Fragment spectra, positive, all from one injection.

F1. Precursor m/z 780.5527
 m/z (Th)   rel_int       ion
  86.1091        15
 125.0520         3
 147.0421        41 C7H8NaO2+
 184.1660       100
 465.1460         3
 575.5010        29
 597.6041        76
 679.5950         3
 721.5601        41
Tentative composition C42H80NNaO8P+. This scan alone may not settle the call. (p = 0.88). It comes off at 45.6 min.

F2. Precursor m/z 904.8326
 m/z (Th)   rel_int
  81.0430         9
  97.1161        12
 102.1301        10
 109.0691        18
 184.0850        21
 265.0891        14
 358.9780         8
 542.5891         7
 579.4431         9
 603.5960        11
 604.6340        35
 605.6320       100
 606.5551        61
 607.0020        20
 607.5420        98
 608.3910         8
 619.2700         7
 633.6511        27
Tentative composition C57H110NO6+. It comes off at 45.6 min.

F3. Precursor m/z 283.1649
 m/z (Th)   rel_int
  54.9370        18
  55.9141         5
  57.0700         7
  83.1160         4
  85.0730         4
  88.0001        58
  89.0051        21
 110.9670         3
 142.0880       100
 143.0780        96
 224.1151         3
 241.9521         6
Tentative composition C14H23N2O4+. This scan alone may not settle the call. Much of the strong signal is not assigned to this ion. It comes off at 45.5 min.

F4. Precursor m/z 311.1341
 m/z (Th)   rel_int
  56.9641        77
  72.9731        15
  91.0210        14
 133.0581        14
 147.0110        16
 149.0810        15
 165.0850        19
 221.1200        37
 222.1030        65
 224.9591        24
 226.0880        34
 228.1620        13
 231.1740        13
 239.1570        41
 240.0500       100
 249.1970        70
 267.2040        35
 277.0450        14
Likely siloxane background ion. This scan alone may not settle the call. (p = 0.93). It comes off at 45.5 min.

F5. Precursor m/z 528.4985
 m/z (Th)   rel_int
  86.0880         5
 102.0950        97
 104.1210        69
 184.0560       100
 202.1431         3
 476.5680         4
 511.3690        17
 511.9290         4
Tentative composition C32H66NO4+. Much of the strong signal is not assigned to this ion. It comes off at 45.5 min.

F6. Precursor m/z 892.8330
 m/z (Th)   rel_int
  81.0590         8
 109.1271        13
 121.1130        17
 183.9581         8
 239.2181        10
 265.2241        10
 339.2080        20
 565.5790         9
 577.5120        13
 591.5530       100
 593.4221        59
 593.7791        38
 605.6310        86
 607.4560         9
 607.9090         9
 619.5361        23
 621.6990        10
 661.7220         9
Tentative composition C56H110NO6+. It comes off at 45.5 min.

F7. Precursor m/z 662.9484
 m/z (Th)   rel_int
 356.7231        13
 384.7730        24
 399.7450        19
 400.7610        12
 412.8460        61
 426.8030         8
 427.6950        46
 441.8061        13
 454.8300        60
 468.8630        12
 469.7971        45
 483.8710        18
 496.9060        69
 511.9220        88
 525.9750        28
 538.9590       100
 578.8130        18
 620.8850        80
Likely inorganic or metal-containing ion. (p = 0.65). It comes off at 45.5 min.

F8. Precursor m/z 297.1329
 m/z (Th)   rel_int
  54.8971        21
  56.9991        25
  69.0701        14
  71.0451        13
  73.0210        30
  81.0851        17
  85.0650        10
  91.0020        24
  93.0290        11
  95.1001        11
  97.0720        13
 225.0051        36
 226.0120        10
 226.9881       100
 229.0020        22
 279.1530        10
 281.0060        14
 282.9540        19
No annotation. It comes off at 45.5 min.

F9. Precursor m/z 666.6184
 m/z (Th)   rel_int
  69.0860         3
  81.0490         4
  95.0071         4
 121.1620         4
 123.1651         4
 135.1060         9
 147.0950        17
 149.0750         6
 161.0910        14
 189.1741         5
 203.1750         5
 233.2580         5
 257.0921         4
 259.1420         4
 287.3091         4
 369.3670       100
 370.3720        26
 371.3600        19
The ion is C45H80NO2+. This scan alone may not settle the call. Much of the strong signal is not assigned to this ion. It comes off at 45.6 min.

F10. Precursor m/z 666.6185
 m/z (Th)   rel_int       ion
  95.0621         3
 109.0920         4
 135.1420         7
 147.0930        10
 149.0180         3
 161.1180        11
 175.0630         6
 203.2320         3
 215.1830         4
 233.1960         4
 243.1951         5
 259.1360         4
 369.3720       100 C24H49O2+
Lipid CE 18:2 (C45H76O2, [M+NH4]+); chains and positions are not fixed. This scan alone may not settle the call. (p = 0.93). It comes off at 45.5 min.

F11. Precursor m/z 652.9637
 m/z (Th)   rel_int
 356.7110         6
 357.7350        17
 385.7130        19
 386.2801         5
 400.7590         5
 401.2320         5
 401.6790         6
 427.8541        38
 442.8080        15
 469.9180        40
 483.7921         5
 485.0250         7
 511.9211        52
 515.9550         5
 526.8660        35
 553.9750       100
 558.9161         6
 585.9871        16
Likely inorganic or metal-containing ion. (p = 0.65). It comes off at 45.5 min.

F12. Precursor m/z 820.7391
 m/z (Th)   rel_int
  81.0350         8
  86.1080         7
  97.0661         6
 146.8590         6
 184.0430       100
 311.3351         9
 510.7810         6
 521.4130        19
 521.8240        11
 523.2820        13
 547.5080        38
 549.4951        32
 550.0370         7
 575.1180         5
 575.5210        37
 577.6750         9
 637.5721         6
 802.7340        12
Tentative composition C51H98NO6+. Much of the strong signal is not assigned to this ion. It comes off at 45.5 min.

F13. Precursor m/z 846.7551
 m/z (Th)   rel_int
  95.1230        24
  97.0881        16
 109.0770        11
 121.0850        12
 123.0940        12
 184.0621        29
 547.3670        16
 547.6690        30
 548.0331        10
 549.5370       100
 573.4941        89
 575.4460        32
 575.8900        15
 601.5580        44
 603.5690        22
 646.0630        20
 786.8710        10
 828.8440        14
Tentative composition C53H100NO6+. It comes off at 45.6 min.

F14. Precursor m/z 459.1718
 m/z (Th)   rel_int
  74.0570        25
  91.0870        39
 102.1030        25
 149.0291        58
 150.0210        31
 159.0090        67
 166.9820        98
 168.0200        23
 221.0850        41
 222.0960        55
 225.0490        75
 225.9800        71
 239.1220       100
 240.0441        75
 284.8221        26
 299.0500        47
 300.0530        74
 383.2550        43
Not annotated. It comes off at 45.5 min.

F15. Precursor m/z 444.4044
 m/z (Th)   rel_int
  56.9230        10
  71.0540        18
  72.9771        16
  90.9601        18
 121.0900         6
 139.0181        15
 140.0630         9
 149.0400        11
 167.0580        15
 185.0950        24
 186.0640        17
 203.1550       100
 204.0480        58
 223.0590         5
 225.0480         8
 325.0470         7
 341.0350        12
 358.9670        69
Tentative composition C26H54NO4+. Much of the strong signal is not assigned to this ion. It comes off at 45.5 min.

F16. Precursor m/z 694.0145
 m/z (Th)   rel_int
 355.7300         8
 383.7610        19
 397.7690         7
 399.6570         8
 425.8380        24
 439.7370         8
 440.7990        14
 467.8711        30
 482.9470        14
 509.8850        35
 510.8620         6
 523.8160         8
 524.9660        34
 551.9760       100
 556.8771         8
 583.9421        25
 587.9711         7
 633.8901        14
Likely inorganic or metal-containing ion. (p = 0.65). It comes off at 45.6 min.

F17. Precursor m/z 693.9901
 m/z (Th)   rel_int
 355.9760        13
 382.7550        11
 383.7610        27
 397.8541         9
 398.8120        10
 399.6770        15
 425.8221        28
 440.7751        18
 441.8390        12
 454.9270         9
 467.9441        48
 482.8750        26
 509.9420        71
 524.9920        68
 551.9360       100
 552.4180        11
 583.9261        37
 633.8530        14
Likely inorganic or metal-containing ion. (p = 0.65). It comes off at 45.6 min.

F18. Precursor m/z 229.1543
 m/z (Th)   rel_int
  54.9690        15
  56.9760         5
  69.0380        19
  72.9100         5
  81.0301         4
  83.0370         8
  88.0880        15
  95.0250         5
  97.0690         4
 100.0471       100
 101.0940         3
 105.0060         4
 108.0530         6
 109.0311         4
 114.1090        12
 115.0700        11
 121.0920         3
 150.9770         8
Tentative composition C11H21N2O3+. This scan alone may not settle the call. Much of the strong signal is not assigned to this ion. It comes off at 45.5 min.

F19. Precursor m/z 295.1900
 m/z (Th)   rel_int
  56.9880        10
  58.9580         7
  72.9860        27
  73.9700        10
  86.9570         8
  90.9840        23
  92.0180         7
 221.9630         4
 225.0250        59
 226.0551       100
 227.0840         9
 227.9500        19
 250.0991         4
Likely siloxane background ion. This scan alone may not settle the call. (p = 0.93). It comes off at 45.5 min.

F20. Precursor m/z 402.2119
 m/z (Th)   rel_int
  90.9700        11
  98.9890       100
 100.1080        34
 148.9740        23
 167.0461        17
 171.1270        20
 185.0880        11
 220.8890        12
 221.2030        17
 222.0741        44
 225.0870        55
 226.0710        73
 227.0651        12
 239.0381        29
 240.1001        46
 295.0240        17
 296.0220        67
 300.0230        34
Likely siloxane background ion. This scan alone may not settle the call. (p = 0.93). It comes off at 45.5 min.

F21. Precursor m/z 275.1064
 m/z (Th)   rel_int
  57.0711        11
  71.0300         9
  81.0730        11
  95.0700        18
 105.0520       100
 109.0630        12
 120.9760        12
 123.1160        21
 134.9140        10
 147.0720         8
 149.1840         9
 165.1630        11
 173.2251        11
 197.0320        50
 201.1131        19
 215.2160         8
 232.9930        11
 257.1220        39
Unknown. It comes off at 45.6 min.

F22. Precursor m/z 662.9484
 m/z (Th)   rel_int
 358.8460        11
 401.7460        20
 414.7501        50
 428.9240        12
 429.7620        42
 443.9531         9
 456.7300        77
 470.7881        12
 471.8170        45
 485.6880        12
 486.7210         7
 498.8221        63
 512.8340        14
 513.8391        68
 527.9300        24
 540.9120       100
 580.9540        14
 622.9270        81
Likely inorganic or metal-containing ion. (p = 0.65). It comes off at 45.6 min.

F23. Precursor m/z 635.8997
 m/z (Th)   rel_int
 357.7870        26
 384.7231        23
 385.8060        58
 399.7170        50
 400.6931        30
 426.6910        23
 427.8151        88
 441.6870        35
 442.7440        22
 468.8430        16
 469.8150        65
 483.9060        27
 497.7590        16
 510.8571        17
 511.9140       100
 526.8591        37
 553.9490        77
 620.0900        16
Likely inorganic or metal-containing ion. (p = 0.65). It comes off at 45.6 min.

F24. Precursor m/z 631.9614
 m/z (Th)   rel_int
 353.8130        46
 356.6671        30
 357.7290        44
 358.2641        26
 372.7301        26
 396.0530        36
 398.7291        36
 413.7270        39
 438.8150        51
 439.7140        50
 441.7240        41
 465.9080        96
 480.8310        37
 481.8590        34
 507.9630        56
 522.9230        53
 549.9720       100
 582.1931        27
Likely inorganic or metal-containing ion. (p = 0.65). It comes off at 45.5 min.

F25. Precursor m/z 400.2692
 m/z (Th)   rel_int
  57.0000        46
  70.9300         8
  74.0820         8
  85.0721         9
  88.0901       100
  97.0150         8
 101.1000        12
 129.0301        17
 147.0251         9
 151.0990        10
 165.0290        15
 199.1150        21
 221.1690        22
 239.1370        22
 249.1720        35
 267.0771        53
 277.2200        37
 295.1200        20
Tentative composition C21H38NO6+. Much of the strong signal is not assigned to this ion. It comes off at 45.6 min.

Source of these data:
Source: Homo sapiens
Mass spectrometer: Orbitrap Eclipse
Method: MS/MS in quadrupole linear ion trap
Material: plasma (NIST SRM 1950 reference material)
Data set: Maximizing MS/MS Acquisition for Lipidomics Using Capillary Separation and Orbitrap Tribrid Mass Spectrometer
Tags: lipidomics, nanoLC, tribrid instrument
